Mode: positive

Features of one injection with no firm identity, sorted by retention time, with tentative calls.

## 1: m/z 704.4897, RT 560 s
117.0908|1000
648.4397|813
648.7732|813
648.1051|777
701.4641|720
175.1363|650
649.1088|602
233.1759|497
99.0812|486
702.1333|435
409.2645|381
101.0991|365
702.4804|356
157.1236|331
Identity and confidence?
By mass alone: 99.0812 C6H11O+.

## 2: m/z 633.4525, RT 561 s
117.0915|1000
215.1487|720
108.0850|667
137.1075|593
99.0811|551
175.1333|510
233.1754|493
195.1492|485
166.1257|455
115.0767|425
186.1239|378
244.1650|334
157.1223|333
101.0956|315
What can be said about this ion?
By mass alone: 157.1223 C9H17O2+, 137.1075 C8H13N2+, 117.0915 C6H13O2+, 99.0811 C6H11O+.

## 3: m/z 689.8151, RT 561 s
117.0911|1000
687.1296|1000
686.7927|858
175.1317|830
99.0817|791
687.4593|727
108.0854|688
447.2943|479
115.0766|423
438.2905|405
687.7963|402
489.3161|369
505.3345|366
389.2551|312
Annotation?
By mass alone: 117.0911 C6H13O2+.

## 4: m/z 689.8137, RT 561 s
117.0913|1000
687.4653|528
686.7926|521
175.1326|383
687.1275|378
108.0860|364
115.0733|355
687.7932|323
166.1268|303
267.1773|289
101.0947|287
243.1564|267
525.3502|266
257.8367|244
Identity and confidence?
By mass alone: 117.0913 C6H13O2+.

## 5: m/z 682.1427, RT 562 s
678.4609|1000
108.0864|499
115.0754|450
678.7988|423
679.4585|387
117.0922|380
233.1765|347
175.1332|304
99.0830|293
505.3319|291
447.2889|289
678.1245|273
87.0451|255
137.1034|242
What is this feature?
By mass alone: 115.0754 C6H11O2+.

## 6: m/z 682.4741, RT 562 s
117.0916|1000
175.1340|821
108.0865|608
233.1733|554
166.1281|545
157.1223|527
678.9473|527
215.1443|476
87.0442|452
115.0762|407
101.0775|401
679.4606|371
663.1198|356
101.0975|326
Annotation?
By mass alone: 157.1223 C9H17O2+, 117.0916 C6H13O2+, 87.0442 C4H7O2+.

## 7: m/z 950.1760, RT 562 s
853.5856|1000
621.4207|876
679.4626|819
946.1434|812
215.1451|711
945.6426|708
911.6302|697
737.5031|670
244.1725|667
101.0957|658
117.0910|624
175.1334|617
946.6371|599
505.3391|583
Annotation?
By mass alone: 117.0910 C6H13O2+.

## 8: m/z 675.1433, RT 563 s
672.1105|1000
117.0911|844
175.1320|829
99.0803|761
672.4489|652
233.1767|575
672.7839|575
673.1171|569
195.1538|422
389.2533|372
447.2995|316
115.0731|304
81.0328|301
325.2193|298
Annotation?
Ion formula probably C36H28NaO12+. A better scan would help confirm this. Much of the strong signal is not assigned to this ion.

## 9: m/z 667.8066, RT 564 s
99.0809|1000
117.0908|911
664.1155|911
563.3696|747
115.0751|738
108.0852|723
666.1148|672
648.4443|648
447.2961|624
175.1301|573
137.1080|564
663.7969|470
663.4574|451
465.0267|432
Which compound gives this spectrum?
By mass alone: 137.1080 C8H13N2+, 99.0809 C6H11O+.

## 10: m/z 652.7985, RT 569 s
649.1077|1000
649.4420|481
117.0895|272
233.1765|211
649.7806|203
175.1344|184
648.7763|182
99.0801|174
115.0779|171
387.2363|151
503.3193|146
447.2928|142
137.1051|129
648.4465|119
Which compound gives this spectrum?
Not annotated.

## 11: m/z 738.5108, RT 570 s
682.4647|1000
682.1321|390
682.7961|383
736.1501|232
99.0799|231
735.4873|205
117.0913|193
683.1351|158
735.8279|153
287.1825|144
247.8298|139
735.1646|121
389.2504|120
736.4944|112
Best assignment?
By mass alone: 117.0913 C6H13O2+.

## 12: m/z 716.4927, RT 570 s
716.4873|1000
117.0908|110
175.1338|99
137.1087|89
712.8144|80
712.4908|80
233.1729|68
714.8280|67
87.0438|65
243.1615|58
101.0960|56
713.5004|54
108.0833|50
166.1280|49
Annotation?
By mass alone: 101.0960 C6H13O+, 87.0438 C4H7O2+.

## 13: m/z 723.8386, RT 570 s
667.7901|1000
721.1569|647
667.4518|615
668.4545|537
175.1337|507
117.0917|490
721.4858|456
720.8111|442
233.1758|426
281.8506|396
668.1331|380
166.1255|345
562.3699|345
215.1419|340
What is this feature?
By mass alone: 117.0917 C6H13O2+.

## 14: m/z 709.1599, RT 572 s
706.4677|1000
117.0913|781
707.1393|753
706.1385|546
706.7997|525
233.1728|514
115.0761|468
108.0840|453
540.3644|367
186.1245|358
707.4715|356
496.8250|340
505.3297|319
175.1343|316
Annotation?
By mass alone: 117.0913 C6H13O2+, 115.0761 C6H11O2+.

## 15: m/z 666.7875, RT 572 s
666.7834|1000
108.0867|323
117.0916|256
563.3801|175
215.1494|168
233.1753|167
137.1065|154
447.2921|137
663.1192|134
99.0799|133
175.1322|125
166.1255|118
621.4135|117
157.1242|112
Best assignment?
By mass alone: 117.0916 C6H13O2+.
